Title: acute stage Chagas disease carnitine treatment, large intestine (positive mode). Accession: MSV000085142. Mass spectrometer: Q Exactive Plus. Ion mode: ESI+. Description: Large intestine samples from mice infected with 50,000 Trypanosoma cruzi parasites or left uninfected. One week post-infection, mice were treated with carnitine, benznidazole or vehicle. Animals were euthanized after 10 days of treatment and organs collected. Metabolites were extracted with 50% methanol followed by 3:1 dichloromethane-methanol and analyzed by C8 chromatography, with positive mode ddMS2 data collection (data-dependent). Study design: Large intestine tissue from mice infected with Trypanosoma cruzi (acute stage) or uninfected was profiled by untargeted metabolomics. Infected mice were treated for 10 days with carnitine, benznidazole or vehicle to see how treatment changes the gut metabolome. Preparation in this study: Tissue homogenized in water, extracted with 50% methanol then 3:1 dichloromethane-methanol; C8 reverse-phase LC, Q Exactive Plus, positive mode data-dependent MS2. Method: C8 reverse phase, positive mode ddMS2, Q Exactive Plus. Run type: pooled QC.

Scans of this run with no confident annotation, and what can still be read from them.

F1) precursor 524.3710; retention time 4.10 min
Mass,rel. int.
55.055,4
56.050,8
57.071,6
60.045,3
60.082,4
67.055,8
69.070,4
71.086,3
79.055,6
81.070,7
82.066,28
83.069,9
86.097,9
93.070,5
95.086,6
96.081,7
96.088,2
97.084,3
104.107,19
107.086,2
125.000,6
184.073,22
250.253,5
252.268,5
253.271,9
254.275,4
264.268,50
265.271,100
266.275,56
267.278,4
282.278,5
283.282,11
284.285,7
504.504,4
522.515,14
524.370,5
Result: Ion formula C26H55NO7P+; adduct and structure open. Some main peaks are unassigned, so the spectrum may be mixed.

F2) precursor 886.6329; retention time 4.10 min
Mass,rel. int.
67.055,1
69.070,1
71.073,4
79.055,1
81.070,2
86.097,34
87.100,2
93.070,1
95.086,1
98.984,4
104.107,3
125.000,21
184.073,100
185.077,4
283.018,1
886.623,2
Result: Ion formula probably C50H90NNaO8P+. Class: Glycerophospholipids.
Peaks: 86.097: C5H12N+ | 886.623: C50H90NNaO8P+ precursor

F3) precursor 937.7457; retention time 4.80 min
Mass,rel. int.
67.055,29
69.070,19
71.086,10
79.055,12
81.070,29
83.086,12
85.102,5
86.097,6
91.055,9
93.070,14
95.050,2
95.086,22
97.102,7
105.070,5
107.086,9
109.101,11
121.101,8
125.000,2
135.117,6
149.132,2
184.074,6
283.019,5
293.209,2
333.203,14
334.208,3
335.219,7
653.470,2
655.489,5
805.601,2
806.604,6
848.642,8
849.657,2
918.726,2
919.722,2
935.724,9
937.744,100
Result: Low-mass fragments fit 149.132 C11H17+, 135.117 C10H15+, 121.101 C9H13+, 109.101 C8H13+, 107.086 C8H11+, 105.070 C8H9+, 97.102 C7H13+, 95.086 C7H11+, 95.050 C6H7O+, 93.070 C7H9+, 91.055 C7H7+, 86.097 C5H12N+, 85.102 C6H13+, 83.086 C6H11+, 81.070 C6H9+, 79.055 C6H7+, 71.086 C5H11+, 69.070 C5H9+, 67.055 C5H7+. No confident formula. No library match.

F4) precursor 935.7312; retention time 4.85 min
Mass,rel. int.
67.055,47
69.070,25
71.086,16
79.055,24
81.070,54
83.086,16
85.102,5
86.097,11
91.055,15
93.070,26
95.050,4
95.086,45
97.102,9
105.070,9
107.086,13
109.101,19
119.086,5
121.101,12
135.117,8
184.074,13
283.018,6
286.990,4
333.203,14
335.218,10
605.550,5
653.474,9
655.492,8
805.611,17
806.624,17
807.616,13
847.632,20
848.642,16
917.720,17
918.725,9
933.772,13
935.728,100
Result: Mass differences fit H2O to 917.720. Low-mass fragments fit 135.117 C10H15+, 121.101 C9H13+, 119.086 C9H11+, 109.101 C8H13+, 107.086 C8H11+, 105.070 C8H9+, 97.102 C7H13+, 95.086 C7H11+, 95.050 C6H7O+, 93.070 C7H9+, 91.055 C7H7+, 86.097 C5H12N+, 85.102 C6H13+, 83.086 C6H11+, 81.070 C6H9+, 79.055 C6H7+, 71.086 C5H11+, 69.070 C5H9+, 67.055 C5H7+. No confident formula. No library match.

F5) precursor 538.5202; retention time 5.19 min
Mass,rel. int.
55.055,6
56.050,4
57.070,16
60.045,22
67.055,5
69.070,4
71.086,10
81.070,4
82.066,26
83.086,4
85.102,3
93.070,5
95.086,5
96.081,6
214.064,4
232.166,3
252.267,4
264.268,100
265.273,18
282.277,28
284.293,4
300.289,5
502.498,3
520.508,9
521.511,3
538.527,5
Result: Likely the lipid Cer 34:1;O2 (C34H67NO3, [M+H]+).

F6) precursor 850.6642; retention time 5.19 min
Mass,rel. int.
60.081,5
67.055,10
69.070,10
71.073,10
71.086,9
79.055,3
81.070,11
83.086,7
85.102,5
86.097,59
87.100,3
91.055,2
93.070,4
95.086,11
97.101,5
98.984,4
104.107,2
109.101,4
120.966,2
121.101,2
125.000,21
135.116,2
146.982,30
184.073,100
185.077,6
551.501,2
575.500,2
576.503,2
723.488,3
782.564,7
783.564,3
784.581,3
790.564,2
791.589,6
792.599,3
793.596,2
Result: Ion formula probably C48H94NNaO7P+. Class: Glycerophospholipids.
Peaks: 60.081: C3H10N+ | 67.055: C5H7+ | 69.070: C5H9+ | 71.086: C5H11+ | 81.070: C6H9+ | 83.086: C6H11+ | 85.102: C6H13+ | 86.097: C5H12N+ | 95.086: C7H11+ | 97.101: C7H13+ | 146.982: C2H5NaO4P+

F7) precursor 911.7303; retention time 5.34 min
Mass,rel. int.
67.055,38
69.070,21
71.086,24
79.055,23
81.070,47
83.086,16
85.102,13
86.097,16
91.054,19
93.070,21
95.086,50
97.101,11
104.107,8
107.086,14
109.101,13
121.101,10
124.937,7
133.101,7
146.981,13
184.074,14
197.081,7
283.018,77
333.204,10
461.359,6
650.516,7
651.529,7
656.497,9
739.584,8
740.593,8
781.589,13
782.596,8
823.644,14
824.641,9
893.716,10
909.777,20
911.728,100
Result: Low-mass fragments fit 133.101 C10H13+, 121.101 C9H13+, 109.101 C8H13+, 107.086 C8H11+, 104.107 C5H14NO+, 97.101 C7H13+, 95.086 C7H11+, 93.070 C7H9+, 91.054 C7H7+, 86.097 C5H12N+, 85.102 C6H13+, 83.086 C6H11+, 81.070 C6H9+, 79.055 C6H7+, 71.086 C5H11+, 69.070 C5H9+, 67.055 C5H7+. No confident formula. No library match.

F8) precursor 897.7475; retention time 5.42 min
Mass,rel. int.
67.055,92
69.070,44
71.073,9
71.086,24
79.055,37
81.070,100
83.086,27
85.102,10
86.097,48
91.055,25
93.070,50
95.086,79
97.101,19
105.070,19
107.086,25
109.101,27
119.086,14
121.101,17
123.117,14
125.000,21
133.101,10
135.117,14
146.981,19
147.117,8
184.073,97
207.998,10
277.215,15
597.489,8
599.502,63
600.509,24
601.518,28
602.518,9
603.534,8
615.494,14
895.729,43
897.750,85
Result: Low-mass fragments fit 147.117 C11H15+, 135.117 C10H15+, 133.101 C10H13+, 123.117 C9H15+, 121.101 C9H13+, 119.086 C9H11+, 109.101 C8H13+, 107.086 C8H11+, 105.070 C8H9+, 97.101 C7H13+, 95.086 C7H11+, 93.070 C7H9+, 91.055 C7H7+, 86.097 C5H12N+, 85.102 C6H13+, 83.086 C6H11+, 81.070 C6H9+, 79.055 C6H7+, 71.086 C5H11+, 69.070 C5H9+, 67.055 C5H7+. No confident formula. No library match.

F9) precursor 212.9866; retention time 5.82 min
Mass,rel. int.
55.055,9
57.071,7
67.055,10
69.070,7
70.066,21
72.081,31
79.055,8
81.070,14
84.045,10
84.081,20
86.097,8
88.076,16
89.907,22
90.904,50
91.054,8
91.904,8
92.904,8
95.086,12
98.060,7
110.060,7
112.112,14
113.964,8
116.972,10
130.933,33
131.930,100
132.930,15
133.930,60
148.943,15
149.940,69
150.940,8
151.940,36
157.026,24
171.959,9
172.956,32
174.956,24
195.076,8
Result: No confident formula. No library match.

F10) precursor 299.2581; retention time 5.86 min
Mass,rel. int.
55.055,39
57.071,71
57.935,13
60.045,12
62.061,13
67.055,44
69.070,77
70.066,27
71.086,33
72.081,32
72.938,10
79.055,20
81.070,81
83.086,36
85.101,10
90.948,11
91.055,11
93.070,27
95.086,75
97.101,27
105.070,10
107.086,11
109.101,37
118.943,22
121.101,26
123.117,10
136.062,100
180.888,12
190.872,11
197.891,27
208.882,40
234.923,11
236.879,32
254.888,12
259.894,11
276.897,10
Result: Low-mass fragments fit 123.117 C9H15+, 109.101 C8H13+, 97.101 C7H13+, 95.086 C7H11+, 93.070 C7H9+, 91.055 C7H7+, 85.101 C6H13+, 83.086 C6H11+, 81.070 C6H9+, 79.055 C6H7+, 72.081 C4H10N+, 71.086 C5H11+, 70.066 C4H8N+, 69.070 C5H9+, 67.055 C5H7+, 62.061 C2H8NO+, 60.045 C2H6NO+, 57.071 C4H9+, 55.055 C4H7+. No confident formula. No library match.

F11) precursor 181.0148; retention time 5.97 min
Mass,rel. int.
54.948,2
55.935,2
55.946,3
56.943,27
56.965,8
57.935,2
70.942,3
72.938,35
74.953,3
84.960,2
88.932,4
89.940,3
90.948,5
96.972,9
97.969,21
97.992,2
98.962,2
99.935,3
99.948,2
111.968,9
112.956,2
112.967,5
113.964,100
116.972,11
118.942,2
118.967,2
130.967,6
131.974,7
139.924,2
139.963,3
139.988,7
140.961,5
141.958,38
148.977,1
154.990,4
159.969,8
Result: Likely inorganic or metal-containing ion.

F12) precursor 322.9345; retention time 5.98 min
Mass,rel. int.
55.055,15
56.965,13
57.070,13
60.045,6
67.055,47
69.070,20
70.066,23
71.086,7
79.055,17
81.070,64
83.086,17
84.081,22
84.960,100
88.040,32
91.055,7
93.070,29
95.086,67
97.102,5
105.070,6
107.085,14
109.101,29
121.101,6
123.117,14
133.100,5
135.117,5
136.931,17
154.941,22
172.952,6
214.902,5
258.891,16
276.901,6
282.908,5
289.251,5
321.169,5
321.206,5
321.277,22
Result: Low-mass fragments fit 121.101 C9H13+, 109.101 C8H13+, 107.085 C8H11+, 105.070 C8H9+, 97.102 C7H13+, 95.086 C7H11+, 93.070 C7H9+, 91.055 C7H7+, 88.040 C3H6NO2+, 84.081 C5H10N+, 83.086 C6H11+, 81.070 C6H9+, 79.055 C6H7+, 71.086 C5H11+, 70.066 C4H8N+, 69.070 C5H9+, 67.055 C5H7+, 60.045 C2H6NO+, 57.070 C4H9+, 55.055 C4H7+. No confident formula. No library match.

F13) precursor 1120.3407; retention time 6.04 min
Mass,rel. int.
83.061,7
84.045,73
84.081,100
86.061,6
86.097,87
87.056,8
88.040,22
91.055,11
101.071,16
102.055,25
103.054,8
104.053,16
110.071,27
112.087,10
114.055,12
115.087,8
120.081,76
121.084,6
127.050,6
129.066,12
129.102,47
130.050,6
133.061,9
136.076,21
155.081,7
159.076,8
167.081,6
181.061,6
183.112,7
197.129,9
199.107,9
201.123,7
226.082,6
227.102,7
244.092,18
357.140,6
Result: Low-mass fragments fit 159.076 C6H11N2O3+, 130.050 C5H8NO3+, 129.066 C5H9N2O2+, 127.050 C5H7N2O2+, 120.081 C8H10N+, 115.087 C5H11N2O+, 114.055 C5H8NO2+, 112.087 C5H10N3+, 110.071 C5H8N3+, 103.054 C8H7+, 102.055 C4H8NO2+, 101.071 C4H9N2O+, 91.055 C7H7+, 88.040 C3H6NO2+, 87.056 C3H7N2O+, 86.097 C5H12N+, 86.061 C4H8NO+, 84.081 C5H10N+, 84.045 C4H6NO+, 83.061 C4H7N2+. No confident formula. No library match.

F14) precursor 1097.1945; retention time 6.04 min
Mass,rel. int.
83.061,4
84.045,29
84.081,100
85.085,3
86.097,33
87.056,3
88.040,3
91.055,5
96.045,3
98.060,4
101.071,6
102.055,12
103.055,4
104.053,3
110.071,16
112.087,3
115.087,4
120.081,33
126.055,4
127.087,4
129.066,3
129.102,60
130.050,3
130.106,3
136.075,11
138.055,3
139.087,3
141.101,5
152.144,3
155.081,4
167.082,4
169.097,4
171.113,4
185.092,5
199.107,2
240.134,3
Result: Low-mass fragments fit 120.081 C8H10N+, 110.071 C5H8N3+, 102.055 C4H8NO2+, 101.071 C4H9N2O+, 86.097 C5H12N+, 84.081 C5H10N+, 84.045 C4H6NO+. No confident formula. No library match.

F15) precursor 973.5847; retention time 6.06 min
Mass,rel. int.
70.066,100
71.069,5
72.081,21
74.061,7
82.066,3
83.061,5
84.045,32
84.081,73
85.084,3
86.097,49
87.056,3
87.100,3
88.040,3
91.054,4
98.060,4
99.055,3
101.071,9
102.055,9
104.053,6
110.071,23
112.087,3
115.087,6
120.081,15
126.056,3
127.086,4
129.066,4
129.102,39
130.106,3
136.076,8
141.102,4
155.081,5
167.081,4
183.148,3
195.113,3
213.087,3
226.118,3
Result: Low-mass fragments fit 120.081 C8H10N+, 115.087 C5H11N2O+, 110.071 C5H8N3+, 102.055 C4H8NO2+, 101.071 C4H9N2O+, 86.097 C5H12N+, 84.081 C5H10N+, 84.045 C4H6NO+, 83.061 C4H7N2+, 74.061 C3H8NO+, 72.081 C4H10N+, 70.066 C4H8N+. No confident formula. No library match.
